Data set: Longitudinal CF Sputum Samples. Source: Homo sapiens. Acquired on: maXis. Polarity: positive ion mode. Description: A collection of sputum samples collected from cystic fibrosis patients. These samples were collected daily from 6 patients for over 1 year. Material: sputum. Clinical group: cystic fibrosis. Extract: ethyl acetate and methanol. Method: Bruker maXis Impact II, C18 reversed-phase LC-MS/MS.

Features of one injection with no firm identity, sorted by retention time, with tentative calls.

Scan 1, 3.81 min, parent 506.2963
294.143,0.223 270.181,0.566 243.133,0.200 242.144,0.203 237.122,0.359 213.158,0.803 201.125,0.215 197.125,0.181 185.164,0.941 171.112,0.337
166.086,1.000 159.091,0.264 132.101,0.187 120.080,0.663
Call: Ion C25H40N5O6+, likely [M+H]+ of C25H39N5O6; structure open. Likely class: Polypeptides. (p = 0.87).
Peak assignments: m/z 120.080 C8H10N+; m/z 132.101 C6H14NO2+; m/z 159.091 C10H11N2+; m/z 166.086 C9H12NO2+; m/z 171.112 C8H15N2O2+; m/z 185.164 C10H21N2O+; m/z 201.125 C12H15N3+•; m/z 237.122 C12H17N2O3+; m/z 243.133 C11H19N2O4+; m/z 270.181 C13H24N3O3+; m/z 294.143 C14H20N3O4+

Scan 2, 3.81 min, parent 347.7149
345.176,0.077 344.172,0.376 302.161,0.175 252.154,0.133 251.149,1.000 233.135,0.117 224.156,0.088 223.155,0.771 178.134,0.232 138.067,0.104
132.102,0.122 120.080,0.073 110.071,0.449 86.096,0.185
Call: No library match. Formula: undetermined. By mass alone: 132.102 C6H14NO2+, 120.080 C8H10N+, 110.071 C5H8N3+, 86.096 C5H12N+. Often a marker: 110.071 (histidine immonium), 86.096 (leucine or isoleucine immonium); isomers are possible.

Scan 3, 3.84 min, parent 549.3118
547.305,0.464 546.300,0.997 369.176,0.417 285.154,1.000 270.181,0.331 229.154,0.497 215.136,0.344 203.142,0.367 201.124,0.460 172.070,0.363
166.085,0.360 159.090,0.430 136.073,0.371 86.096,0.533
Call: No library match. Formula: undetermined. By mass alone: 86.096 C5H12N+. Often a marker: 86.096 (leucine or isoleucine immonium); isomers are possible.

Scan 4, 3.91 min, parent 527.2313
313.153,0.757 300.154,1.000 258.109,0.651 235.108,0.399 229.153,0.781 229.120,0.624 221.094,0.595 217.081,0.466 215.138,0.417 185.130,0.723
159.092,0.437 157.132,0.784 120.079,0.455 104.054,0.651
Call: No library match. Formula: undetermined.

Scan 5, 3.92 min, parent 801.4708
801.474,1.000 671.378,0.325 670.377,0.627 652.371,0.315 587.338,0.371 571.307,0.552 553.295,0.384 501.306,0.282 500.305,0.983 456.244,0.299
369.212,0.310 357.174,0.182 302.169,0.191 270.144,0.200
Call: Ion formula probably C36H65N8O12+. (p = 0.56).
Peak assignments: m/z 270.144 C12H20N3O4+; m/z 302.169 C11H22N6O4+•; m/z 357.174 C14H29O10+; m/z 571.307 C25H43N6O9+; m/z 587.338 C26H47N6O9+; m/z 652.371 C35H50N5O7+; m/z 801.474 C36H65N8O12+ precursor

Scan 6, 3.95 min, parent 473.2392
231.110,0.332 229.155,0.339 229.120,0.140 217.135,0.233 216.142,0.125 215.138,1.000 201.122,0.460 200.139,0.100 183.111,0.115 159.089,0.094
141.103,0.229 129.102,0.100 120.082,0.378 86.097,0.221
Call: Ion C24H33N4O6+, likely [M+H]+ of C24H32N4O6; structure open. (p = 0.88).
Peak assignments: m/z 86.097 C5H12N+; m/z 129.102 C6H13N2O+; m/z 141.103 C7H13N2O+; m/z 200.139 C9H18N3O2+; m/z 201.122 C9H17N2O3+; m/z 215.138 C10H19N2O3+; m/z 229.120 C13H15N3O+•
Ranked candidates: CC(C)C(NC(=O)C1CCCN1C(=O)C(Cc1ccccc1)NC(=O)C1CCC(=O)N1)C(=O)O as [M+H]+ (in silico), p=0.17; CC(C)C(NC(=O)C1CCCN1C(=O)C(Cc1ccccc1)NC(=O)C(N)CCC(=O)O)C(=O)O as [M+H-H2O]+ (in silico), p=0.03; none of these, p=0.80

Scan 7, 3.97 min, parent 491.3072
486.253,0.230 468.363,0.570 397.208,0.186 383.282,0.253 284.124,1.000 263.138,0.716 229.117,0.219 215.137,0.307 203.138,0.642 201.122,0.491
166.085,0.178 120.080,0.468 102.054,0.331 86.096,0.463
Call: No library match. Formula: undetermined. By mass alone: 120.080 C8H10N+, 102.054 C4H8NO2+. Often a marker: 120.080 (phenylalanine immonium); isomers are possible.

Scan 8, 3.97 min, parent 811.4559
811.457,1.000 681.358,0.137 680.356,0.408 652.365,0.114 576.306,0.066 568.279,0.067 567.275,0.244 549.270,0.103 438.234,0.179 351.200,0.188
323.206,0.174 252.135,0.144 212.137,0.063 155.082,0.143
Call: Ion formula probably C37H63N8O12+. (p = 0.59).
Peak assignments: m/z 212.137 C8H16N6O+•; m/z 252.135 C14H20O4+•; m/z 351.200 C16H31O8+; m/z 438.234 C20H32N5O6+; m/z 549.270 C29H41O10+; m/z 567.275 C25H39N6O9+; m/z 652.365 C30H50N7O9+; m/z 811.457 C37H63N8O12+ precursor

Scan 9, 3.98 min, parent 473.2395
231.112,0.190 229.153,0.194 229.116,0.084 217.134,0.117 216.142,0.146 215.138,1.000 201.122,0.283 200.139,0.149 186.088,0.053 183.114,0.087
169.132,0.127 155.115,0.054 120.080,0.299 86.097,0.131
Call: Ion formula probably C24H33N4O6+. This scan alone may not settle the call. (p = 0.72).
Peak assignments: m/z 86.097 C5H12N+; m/z 120.080 C8H10N+; m/z 200.139 C9H18N3O2+; m/z 215.138 C10H19N2O3+; m/z 217.134 C13H17N2O+; m/z 231.112 C13H15N2O2+

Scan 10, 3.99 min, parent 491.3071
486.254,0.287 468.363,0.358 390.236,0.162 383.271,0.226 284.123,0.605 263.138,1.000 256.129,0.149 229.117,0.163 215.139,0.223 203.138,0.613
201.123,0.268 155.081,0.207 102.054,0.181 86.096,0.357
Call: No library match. Formula: undetermined. By mass alone: 155.081 C7H11N2O2+, 86.096 C5H12N+. Often a marker: 86.096 (leucine or isoleucine immonium); isomers are possible.

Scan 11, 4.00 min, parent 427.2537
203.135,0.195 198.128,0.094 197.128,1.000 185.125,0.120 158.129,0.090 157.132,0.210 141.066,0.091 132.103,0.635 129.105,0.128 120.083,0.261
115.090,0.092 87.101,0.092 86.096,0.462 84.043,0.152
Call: Ion formula probably C20H35N4O6+. This scan alone may not settle the call. (p = 0.75).
Peak assignments: m/z 86.096 C5H12N+; m/z 141.066 C6H9N2O2+; m/z 157.132 C8H17N2O+; m/z 158.129 C7H16N3O+; m/z 197.128 C10H17N2O2+

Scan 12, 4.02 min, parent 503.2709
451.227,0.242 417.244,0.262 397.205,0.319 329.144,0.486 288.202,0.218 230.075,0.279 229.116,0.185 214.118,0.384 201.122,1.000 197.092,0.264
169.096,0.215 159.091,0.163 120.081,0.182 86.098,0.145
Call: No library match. Formula: undetermined. By mass alone: 159.091 C10H11N2+, 120.081 C8H10N+. Often a marker: 159.091 (tryptophan immonium), 120.081 (phenylalanine immonium); isomers are possible.

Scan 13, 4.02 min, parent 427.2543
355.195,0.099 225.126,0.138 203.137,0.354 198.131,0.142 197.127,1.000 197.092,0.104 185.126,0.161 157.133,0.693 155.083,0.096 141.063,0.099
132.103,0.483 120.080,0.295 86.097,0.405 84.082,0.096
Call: Ion formula probably C20H35N4O6+. This scan alone may not settle the call. (p = 0.76).
Peak assignments: m/z 86.097 C5H12N+; m/z 120.080 C8H10N+; m/z 157.133 C8H17N2O+; m/z 197.092 C9H13N2O3+; m/z 197.127 C10H17N2O2+; m/z 225.126 C14H15N3+•

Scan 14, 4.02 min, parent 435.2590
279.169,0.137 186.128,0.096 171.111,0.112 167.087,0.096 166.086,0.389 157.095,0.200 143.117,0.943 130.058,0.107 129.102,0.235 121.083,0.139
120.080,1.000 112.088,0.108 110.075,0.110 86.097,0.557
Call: Ion formula probably C22H35N4O5+. This scan alone may not settle the call. (p = 0.78).
Peak assignments: m/z 86.097 C5H12N+; m/z 120.080 C8H10N+; m/z 129.102 C6H13N2O+; m/z 143.117 C7H15N2O+; m/z 166.086 C9H12NO2+; m/z 186.128 C13H16N+; m/z 279.169 C15H23N2O3+

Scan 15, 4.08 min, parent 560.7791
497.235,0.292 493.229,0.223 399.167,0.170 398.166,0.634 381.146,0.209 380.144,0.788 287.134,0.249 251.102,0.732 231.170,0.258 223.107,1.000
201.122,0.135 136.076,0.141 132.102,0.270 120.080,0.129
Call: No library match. Formula: undetermined.

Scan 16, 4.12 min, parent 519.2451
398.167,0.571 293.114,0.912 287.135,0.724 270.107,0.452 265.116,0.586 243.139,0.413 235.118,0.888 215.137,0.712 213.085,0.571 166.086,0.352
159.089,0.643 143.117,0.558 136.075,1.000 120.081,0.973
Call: Ion formula probably C25H35N4O8+. This scan alone may not settle the call. (p = 0.73).
Peak assignments: m/z 120.081 C8H10N+; m/z 136.075 C8H10NO+; m/z 143.117 C7H15N2O+; m/z 166.086 C9H12NO2+; m/z 235.118 C11H15N4O2+; m/z 270.107 C11H16N3O5+; m/z 398.167 C18H26N2O8+•
Ranked candidates for C25H36N4O9 [M+H-H2O]+: CCC(C)C(NC(=O)C(CCC(=O)O)NC(=O)C(CCC(=O)O)NC(=O)C(N)Cc1ccccc1)C(=O)O, p=0.10; none of these, p=0.90

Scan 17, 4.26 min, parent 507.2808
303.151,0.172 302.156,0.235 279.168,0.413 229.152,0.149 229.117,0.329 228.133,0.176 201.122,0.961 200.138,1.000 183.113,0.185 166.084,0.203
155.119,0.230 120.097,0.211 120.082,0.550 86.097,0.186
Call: Ion C25H39N4O7+, likely [M+H]+ of C25H38N4O7; structure open. Likely class: Polypeptides. (p = 0.89).
Peak assignments: m/z 86.097 C5H12N+; m/z 166.084 C7H10N4O+•; m/z 183.113 C9H15N2O2+; m/z 200.138 C9H18N3O2+; m/z 201.122 C9H17N2O3+; m/z 228.133 C10H18N3O3+; m/z 229.117 C10H17N2O4+

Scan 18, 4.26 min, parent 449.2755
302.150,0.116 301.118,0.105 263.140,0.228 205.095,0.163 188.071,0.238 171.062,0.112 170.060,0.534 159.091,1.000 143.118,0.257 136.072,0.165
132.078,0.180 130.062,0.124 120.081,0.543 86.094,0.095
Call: Ion formula probably C23H37N4O5+. This scan alone may not settle the call. (p = 0.75).
Peak assignments: m/z 120.081 C8H10N+; m/z 136.072 C3H10N3O3+; m/z 143.118 C7H15N2O+; m/z 159.091 C10H11N2+; m/z 170.060 C11H8NO+; m/z 188.071 C11H10NO2+; m/z 302.150 C18H22O4+•

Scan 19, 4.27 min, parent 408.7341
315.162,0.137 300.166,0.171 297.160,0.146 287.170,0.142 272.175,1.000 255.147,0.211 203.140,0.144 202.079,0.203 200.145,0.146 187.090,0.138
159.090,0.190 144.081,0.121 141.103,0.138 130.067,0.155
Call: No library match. Formula: undetermined.

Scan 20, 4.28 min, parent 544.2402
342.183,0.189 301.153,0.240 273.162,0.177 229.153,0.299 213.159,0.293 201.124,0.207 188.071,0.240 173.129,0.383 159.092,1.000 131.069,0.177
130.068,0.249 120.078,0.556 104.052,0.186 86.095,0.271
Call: Ion C26H34N5O8+, likely [M+H]+ of C26H33N5O8; structure open. This scan alone may not settle the call. (p = 0.71).
Peak assignments: m/z 131.069 C6H11O3+; m/z 159.092 C10H11N2+; m/z 173.129 C8H17N2O2+; m/z 188.071 C11H10NO2+; m/z 213.159 C11H21N2O2+; m/z 301.153 C17H21N2O3+

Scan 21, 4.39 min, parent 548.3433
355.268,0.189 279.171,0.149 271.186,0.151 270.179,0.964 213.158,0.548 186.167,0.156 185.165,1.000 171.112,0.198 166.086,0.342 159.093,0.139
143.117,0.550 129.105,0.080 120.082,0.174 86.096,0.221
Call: Ion C28H46N5O6+, likely [M+H]+ of C28H45N5O6; structure open.

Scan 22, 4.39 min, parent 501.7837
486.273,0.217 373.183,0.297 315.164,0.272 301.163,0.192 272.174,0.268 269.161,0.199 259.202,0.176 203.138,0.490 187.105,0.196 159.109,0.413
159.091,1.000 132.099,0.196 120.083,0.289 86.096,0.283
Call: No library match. Formula: undetermined. By mass alone: 159.091 C10H11N2+, 86.096 C5H12N+. Often a marker: 159.091 (tryptophan immonium), 86.096 (leucine or isoleucine immonium); isomers are possible.

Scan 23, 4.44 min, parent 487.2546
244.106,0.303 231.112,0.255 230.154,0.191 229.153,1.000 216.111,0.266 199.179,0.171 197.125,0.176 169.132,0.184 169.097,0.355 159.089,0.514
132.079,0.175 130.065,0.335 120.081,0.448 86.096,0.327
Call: Ion C25H35N4O6+, likely [M+H]+ of C25H34N4O6; structure open. This scan alone may not settle the call. (p = 0.71).
Peak assignments: m/z 86.096 C5H12N+; m/z 130.065 C9H8N+; m/z 169.097 C8H13N2O2+; m/z 169.132 C9H17N2O+; m/z 199.179 C11H23N2O+; m/z 229.153 C11H21N2O3+; m/z 231.112 C13H15N2O2+

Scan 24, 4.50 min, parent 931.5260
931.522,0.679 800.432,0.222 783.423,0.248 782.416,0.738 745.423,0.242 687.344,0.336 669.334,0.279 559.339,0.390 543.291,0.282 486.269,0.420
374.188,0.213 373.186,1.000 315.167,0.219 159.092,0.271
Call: [M+H]+ of C44H70N10O12; a weak lead is CC(C)CC(NC(=O)C(CC(C)C)NC(=O)C(CO)NC(=O)CNC(=O)CNC(=O)C(CC(C)C)NC(=O)C(Cc1c[nH]c2ccccc12)NC(=O)C(NC(=O)C(N)CO)C(C)C)C(=O)O or something close to it. Likely class: Polypeptides. (p = 0.50).
Peak assignments: m/z 159.092 C10H11N2+; m/z 315.167 C14H19N8O+; m/z 687.344 C32H47N8O9+; m/z 782.416 C38H56N9O9+; m/z 783.423 C35H59N8O12+; m/z 931.522 C44H71N10O12+ precursor

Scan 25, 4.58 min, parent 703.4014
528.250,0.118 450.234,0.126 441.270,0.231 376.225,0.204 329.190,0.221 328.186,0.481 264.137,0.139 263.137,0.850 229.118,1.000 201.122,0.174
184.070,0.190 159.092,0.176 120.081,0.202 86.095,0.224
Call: Ion formula probably C35H55N6O9+. (p = 0.80).
Peak assignments: m/z 120.081 C8H10N+; m/z 201.122 C9H17N2O3+; m/z 229.118 C10H17N2O4+; m/z 263.137 C12H17N5O2+•; m/z 264.137 C18H18NO+; m/z 328.186 C15H26N3O5+; m/z 441.270 C21H37N4O6+; m/z 450.234 C21H32N5O6+
Ranked candidates for C35H54N6O9 [M+H]+: CCC(C)C(NC(=O)C(N)CC(=O)O)C(=O)NC(C(=O)NC(C(=O)NC(Cc1ccccc1)C(=O)N1CCCC1C(=O)O)C(C)C)C(C)CC (in silico), p=0.10; CCC(C)C(NC(=O)C(CC(=O)O)NC(=O)C(NC(=O)C(N)C(C)C)C(C)CC)C(=O)NC(Cc1ccccc1)C(=O)N1CCCC1C(=O)O (in silico), p=0.07; none of these, p=0.83

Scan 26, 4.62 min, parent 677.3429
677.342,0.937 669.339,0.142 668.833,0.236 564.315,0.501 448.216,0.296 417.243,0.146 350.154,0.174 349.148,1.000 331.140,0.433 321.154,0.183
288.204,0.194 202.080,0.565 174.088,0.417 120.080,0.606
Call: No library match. Formula: undetermined. By mass alone: 120.080 C8H10N+. Often a marker: 120.080 (phenylalanine immonium); isomers are possible.

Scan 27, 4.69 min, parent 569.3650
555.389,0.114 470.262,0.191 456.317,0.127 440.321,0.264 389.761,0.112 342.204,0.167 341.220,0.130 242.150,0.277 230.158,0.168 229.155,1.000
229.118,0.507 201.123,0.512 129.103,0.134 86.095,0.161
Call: Ion formula probably C27H49N6O7+. This scan alone may not settle the call. (p = 0.76).
Peak assignments: m/z 86.095 C5H12N+; m/z 129.103 C6H13N2O+; m/z 201.123 C9H17N2O3+; m/z 242.150 C11H20N3O3+; m/z 341.220 C18H31NO5+•; m/z 342.204 C18H30O6+•; m/z 440.321 C22H42N5O4+; m/z 456.317 C22H42N5O5+

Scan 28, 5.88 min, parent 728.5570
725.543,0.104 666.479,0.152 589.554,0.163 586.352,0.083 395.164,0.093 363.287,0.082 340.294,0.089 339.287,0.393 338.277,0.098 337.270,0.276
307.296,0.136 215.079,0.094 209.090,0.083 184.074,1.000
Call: The ion is C41H79NO7P+. This scan alone may not settle the call.

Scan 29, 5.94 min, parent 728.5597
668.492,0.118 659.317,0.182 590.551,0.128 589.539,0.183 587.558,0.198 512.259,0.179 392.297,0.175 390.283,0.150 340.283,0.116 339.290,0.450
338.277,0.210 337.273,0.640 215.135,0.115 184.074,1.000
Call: Ion formula probably C41H79NO7P+. This scan alone may not settle the call.
